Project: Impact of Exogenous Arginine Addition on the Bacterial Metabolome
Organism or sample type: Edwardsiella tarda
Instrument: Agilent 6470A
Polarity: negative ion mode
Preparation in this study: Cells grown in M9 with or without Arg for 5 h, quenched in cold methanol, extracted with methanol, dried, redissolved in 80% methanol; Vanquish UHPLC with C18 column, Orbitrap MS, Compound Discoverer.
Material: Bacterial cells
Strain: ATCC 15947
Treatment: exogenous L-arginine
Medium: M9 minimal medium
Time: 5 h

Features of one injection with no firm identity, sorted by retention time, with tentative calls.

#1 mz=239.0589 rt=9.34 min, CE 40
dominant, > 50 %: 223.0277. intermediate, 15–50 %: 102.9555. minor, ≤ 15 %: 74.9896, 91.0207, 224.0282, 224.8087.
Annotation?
Tentative formulas, best first: C8H15O6S- (50% of fragment height).

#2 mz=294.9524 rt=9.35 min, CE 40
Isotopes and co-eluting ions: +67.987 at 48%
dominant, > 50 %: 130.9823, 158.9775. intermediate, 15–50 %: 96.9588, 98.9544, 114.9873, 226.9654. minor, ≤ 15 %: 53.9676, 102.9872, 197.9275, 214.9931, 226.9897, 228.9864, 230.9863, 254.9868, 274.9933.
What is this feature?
Reads as inorganic or metal-containing ion.

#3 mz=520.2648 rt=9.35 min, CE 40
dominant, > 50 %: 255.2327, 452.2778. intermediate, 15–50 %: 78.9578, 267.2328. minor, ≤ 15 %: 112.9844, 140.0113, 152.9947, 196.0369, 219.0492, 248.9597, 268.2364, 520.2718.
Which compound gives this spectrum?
Likely the lipid LPE 16:0 (C21H44NO7P, [M-H+HCOONa]-). Another ion of the same compound would help confirm this. The spectrum may be mixed.
Peak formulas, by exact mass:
- 452.2778 = C21H43NO7P-
- 267.2328 = C17H31O2-
- 255.2327 = C16H31O2-
- 112.9844 = C2H2NaO4-
- 78.9578 = O3P-

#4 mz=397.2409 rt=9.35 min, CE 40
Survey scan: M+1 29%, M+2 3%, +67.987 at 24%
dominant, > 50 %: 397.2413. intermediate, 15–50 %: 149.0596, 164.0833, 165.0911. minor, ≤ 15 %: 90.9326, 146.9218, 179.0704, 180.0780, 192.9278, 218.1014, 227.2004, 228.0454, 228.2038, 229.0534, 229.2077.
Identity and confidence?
Ion C22H37O4S-, likely [M-H]- of C22H38O4S; structure open.
Peak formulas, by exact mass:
- 397.2413 = C22H37O4S- precursor
- 229.0534 = C10H13O4S-
- 227.2004 = C14H27O2-
- 179.0704 = C10H11O3-
- 165.0911 = C10H13O2-
- 149.0596 = C9H9O2-

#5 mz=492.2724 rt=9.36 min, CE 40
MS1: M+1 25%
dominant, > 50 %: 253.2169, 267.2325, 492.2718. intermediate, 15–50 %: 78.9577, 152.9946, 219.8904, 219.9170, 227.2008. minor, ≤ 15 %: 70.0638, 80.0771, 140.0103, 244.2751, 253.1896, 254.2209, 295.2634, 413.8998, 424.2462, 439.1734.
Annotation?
Likely the lipid PE 18:1 (C23H44NO8P, [M-H]-).
Peak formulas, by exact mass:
- 492.2718 = C23H43NO8P- precursor
- 424.2462 = C19H39NO7P-
- 295.2634 = C19H35O2-
- 267.2325 = C17H31O2-
- 253.2169 = C16H29O2-
- 253.1896 = C12H30O3P-
- 227.2008 = C14H27O2-
- 152.9946 = C3H6O5P-
- 140.0103 = C2H7NO4P-
- 78.9577 = O3P-

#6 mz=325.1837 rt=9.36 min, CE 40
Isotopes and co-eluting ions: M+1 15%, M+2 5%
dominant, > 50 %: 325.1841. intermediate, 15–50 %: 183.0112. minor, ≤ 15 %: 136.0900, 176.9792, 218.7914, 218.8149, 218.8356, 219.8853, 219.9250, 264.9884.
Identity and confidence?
Ion C18H29O3S-, likely [M-H]- of C18H30O3S; structure open. Likely class: Benzene and substituted derivatives. A better scan would help confirm this.
Peak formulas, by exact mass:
- 325.1841 = C18H29O3S- precursor
- 183.0112 = C8H7O3S-
Ranked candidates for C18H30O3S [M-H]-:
- 4-dodecan-3-ylbenzenesulfonic acid, CCCCCCCCCC(CC)c1ccc(S(=O)(=O)O)cc1 0.16
- 4-dodecan-6-ylbenzenesulfonic acid, CCCCCCC(CCCCC)c1ccc(S(=O)(=O)O)cc1 0.11
- 4-dodecan-2-ylbenzenesulfonic acid, CCCCCCCCCCC(C)c1ccc(S(=O)(=O)O)cc1 0.06
- Dodecylbenzenesulfonic acid, CCCCCCCCCCCCc1ccc(S(=O)(=O)O)cc1 0.05
- something else 0.62

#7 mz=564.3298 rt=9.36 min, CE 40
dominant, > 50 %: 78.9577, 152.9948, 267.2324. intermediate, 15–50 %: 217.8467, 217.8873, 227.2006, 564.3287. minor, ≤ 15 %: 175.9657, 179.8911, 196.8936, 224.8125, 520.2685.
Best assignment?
Likely the lipid LPS 21:1 (C27H52NO9P, [M-H]-). The spectrum may be mixed.
Peak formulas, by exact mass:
- 564.3287 = C27H51NO9P- precursor
- 520.2685 = C24H43NO9P-
- 267.2324 = C17H31O2-
- 227.2006 = C14H27O2-
- 152.9948 = C3H6O5P-
- 78.9577 = O3P-

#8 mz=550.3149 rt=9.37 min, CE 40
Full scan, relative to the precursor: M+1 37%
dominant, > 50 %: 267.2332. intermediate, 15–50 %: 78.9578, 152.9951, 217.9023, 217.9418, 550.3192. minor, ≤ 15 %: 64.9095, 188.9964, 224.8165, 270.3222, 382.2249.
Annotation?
Ion C26H49NO9P-, likely [M-H]- of C26H50NO9P; structure open. Likely class: Glycerophospholipids.
Peak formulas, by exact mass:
- 267.2332 = C17H31O2-
- 188.9964 = C6H6O5P-
- 152.9951 = C3H6O5P-
- 78.9578 = O3P-

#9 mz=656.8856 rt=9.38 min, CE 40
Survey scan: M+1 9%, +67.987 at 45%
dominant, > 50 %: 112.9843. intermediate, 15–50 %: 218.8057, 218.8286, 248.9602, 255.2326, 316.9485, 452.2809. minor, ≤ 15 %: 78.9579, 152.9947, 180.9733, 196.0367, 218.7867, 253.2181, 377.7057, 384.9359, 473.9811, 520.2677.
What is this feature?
Reads as inorganic or metal-containing ion.

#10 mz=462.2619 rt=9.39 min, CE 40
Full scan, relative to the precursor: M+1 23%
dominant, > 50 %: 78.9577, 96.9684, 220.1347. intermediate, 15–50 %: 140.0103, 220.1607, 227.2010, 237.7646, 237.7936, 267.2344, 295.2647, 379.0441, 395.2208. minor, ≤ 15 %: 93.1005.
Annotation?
Ion formula probably C22H41NO7P-. Another ion of the same compound would help confirm this.
Peak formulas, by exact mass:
- 295.2647 = C19H35O2-
- 227.2010 = C14H27O2-
- 220.1347 = C13H18NO2-
- 140.0103 = C2H7NO4P-
- 96.9684 = H2O4P-
- 78.9577 = O3P-

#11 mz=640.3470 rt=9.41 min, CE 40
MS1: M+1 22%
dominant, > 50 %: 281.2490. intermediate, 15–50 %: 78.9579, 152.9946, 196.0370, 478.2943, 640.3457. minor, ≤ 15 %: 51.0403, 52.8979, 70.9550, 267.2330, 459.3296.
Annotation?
Mass differences fit C6H10O5 to 478.2943. Tentative formulas, best first: C29H55NO12P- (80% of fragment height).

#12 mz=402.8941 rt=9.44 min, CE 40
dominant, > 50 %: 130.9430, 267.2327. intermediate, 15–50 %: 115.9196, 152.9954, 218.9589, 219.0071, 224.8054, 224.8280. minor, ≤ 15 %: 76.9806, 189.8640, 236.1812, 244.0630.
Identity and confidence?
Reads as inorganic or metal-containing ion. A better scan would help confirm this. The spectrum may be mixed.

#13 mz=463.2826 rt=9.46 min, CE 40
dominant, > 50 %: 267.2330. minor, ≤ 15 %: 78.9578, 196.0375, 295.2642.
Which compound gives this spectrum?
Ion C23H44O7P-, likely [M-H]- of C23H45O7P; structure open. Likely class: Glycerophospholipids. The spectrum may be mixed.
Peak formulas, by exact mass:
- 295.2642 = C19H35O2-
- 267.2330 = C17H31O2-
- 78.9578 = O3P-

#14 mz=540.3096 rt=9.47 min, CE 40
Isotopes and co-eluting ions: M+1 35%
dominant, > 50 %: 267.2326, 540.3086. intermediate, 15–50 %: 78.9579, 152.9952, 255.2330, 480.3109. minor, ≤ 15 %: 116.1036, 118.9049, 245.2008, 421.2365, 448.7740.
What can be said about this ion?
Tentative formulas, best first: C28H47NO7P- (81% of fragment height). If right, neutral C28H48NO7P, [M-H]-. Assuming C28H47NO7P-: fragment formulas: 267.2326 C17H31O2-, 255.2330 C16H31O2-, 152.9952 C3H6O5P-, 78.9579 O3P-.

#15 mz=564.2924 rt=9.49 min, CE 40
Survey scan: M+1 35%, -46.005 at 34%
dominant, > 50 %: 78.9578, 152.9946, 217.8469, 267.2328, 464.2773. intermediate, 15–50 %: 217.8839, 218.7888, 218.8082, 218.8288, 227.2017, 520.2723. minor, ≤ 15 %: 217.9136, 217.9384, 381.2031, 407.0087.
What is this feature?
Composition C26H47NO10P-; not identified further. Likely class: Glycerophospholipids. A better scan would help confirm this.
Peak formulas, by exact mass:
- 464.2773 = C22H43NO7P-
- 267.2328 = C17H31O2-
- 227.2017 = C14H27O2-
- 152.9946 = C3H6O5P-
- 78.9578 = O3P-

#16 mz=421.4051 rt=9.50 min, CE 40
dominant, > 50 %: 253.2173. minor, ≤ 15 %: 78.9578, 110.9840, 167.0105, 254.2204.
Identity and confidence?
Ion C28H53O2-, likely [M-H]- of C28H54O2; structure open. Likely class: Fatty Acyls. A better scan would help confirm this. The spectrum may be mixed.
Peak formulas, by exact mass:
- 253.2173 = C16H29O2-
Ranked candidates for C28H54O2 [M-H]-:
- dodecyl hexadec-11-enoate, CCCCC=CCCCCCCCCCC(=O)OCCCCCCCCCCCC 0.26
- something else 0.74

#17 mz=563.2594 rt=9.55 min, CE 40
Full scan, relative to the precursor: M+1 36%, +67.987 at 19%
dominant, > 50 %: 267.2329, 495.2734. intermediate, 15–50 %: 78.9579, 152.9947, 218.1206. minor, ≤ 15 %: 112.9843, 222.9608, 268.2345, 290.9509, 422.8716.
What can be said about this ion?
Likely the lipid LPG 17:1 (C23H45O9P, [M-H+HCOONa]-). Another ion of the same compound would help confirm this.
Peak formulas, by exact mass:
- 267.2329 = C17H31O2-
- 222.9608 = C3H5NaO8P-
- 112.9843 = C2H2NaO4-
- 78.9579 = O3P-

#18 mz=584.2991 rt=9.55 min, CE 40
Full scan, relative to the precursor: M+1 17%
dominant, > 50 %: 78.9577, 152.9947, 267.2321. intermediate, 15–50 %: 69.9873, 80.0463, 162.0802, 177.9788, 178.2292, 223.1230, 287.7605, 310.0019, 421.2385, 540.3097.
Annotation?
Tentatively the lipid LPS 23:5 (C29H48NO9P, [M-H]-).
Peak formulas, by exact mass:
- 540.3097 = C28H47NO7P-
- 267.2321 = C17H31O2-
- 152.9947 = C3H6O5P-
- 78.9577 = O3P-

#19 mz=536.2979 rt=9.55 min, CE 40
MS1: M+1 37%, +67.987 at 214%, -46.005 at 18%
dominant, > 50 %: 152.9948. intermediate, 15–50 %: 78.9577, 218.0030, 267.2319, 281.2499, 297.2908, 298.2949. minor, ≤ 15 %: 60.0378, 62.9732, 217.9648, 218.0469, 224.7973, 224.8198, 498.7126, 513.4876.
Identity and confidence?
Composition C25H47NO9P-; not identified further. A better scan would help confirm this.
Peak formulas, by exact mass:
- 267.2319 = C17H31O2-
- 152.9948 = C3H6O5P-
- 78.9577 = O3P-

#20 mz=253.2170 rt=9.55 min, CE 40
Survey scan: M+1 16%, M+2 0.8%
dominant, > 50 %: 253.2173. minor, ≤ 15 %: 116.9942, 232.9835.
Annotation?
Ion formula probably C16H29O2-. A better scan would help confirm this.

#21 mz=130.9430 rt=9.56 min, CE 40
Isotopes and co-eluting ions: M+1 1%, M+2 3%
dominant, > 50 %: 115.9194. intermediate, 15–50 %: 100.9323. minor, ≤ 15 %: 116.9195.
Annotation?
Reads as inorganic or metal-containing ion.

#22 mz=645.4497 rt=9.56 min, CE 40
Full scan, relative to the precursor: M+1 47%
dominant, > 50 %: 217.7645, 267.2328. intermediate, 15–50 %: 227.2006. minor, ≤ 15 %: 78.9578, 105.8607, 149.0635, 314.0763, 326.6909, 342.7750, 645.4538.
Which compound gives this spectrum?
Ion C35H66O8P-, likely [M-H]- of C35H67O8P; structure open. Likely class: Glycerophospholipids.
Peak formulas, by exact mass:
- 267.2328 = C17H31O2-
- 227.2006 = C14H27O2-
- 78.9578 = O3P-
Ranked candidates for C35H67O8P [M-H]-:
- CCCCCCCC=CCCCCCCCC(=O)OC(COC(=O)CCCCCCCCCCCCC)COP(=O)(O)OC 0.26
- something else 0.74

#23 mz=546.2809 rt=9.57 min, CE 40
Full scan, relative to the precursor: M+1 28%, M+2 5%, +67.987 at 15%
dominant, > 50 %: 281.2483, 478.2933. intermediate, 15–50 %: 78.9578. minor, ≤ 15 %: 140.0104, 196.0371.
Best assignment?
Tentatively the lipid LPE 18:1 (C23H46NO7P, [M-H+HCOONa]-). Another ion of the same compound would help confirm this.
Peak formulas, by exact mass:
- 281.2483 = C18H33O2-
- 78.9578 = O3P-

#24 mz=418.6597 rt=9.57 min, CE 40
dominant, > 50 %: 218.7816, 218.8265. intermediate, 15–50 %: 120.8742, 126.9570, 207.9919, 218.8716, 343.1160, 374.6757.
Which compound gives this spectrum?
Reads as inorganic or metal-containing ion. The spectrum may be mixed.

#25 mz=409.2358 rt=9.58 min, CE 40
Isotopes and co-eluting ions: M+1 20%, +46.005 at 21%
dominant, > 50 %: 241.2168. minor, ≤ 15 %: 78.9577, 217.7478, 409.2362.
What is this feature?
Ion C19H38O7P-, likely [M-H]- of C19H39O7P; structure open. Likely class: Glycerophospholipids.
Peak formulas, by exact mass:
- 409.2362 = C19H38O7P- precursor
- 241.2168 = C15H29O2-
- 78.9577 = O3P-
Ranked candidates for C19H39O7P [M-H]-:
- CCCCCCCCCCCCCCC(=O)OCC(O)COP(=O)(O)OC (in silico) 0.12
- CCC(C)CCCCCCCCCCC(=O)OCC(O)COP(=O)(O)OC (in silico) 0.05
- something else 0.83
